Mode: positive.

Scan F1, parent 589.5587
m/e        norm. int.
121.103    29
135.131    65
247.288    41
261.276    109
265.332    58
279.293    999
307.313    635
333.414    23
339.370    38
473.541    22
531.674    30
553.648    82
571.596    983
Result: Tentative composition C39H73O3+. A better scan would help confirm this. Much of the strong signal is not assigned to this ion. Elutes at 1389 s.

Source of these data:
Source: Homo sapiens
Acquired on: LTQ Orbitrap Velos
Study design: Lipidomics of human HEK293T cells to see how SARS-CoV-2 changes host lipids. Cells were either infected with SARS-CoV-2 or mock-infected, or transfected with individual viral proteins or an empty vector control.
Material: cells
Time: 48 h
Strain: HEK293T
Treatment: viral protein NSP12 plasmid
Data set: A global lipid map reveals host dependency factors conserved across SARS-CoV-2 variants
